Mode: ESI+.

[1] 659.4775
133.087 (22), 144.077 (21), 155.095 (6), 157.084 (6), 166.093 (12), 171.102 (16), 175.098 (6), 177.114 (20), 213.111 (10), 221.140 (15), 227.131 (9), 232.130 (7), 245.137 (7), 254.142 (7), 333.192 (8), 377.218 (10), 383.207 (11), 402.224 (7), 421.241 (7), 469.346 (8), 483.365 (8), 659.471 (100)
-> Tentative composition C34H68NaO10+. A better scan would help confirm this. Elutes at 641 s.
Peak assignments: 171.102: C9H15O3+; 175.098: C8H15O4+; 333.192: C16H29O7+; 469.346: C25H50NaO6+; 483.365: C26H52NaO6+; 659.471: precursor
Structure candidates for C34H68O10 [M+Na]+, most likely first: CCCCCCCCCCCCCCCCCC(=O)OCCOCCOCCOCCOCCOCCOCCOCCO 36%; none of these 64%

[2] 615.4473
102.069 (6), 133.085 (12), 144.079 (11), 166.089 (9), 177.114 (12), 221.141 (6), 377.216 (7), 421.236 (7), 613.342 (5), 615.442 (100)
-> [M+Na]+ of C32H64O9; a weak lead is CCCCCCCCCCCCCCCCCC(=O)OCCOCCOCCOCCOCCOCCOCCO or something close to it. Likely class: Fatty Acyls. Another ion of the same compound would help confirm this. Elutes at 644 s.
Peak assignments: 421.236: C18H38NaO9+; 615.442: precursor

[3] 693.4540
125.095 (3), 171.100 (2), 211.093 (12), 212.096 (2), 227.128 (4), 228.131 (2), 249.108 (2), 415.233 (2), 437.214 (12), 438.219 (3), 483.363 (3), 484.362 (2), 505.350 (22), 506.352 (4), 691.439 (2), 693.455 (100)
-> Tentative composition C37H66NaO10+. Elutes at 649 s.
Peak assignments: 211.093: C9H16NaO4+; 227.128: C12H19O4+; 249.108: C12H18NaO4+; 437.214: C21H34NaO8+; 693.455: precursor

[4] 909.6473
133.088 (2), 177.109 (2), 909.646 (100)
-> Tentative composition C46H94NaO15+. Another ion of the same compound would help confirm this. Elutes at 659 s.

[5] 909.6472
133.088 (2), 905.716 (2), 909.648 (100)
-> Tentative composition C46H94NaO15+. Another ion of the same compound would help confirm this. Elutes at 660 s.

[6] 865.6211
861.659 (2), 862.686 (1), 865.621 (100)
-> Tentative composition C44H90NaO14+. Another ion of the same compound would help confirm this. Elutes at 660 s.

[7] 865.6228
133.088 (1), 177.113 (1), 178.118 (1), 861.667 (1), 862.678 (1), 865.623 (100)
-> Tentative composition C44H90NaO14+. Another ion of the same compound would help confirm this. Elutes at 661 s.

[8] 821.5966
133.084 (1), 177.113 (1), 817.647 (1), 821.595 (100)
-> Tentative composition C42H86NaO13+. A better scan would help confirm this. Elutes at 663 s.

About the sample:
Study organism: Homo sapiens
MS platform: maXis
Preparation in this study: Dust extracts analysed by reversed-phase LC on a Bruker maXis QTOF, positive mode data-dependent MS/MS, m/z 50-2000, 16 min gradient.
Material: child mattress dust
Health: no asthma
Data set: Mattress Dust
Tags: asthma
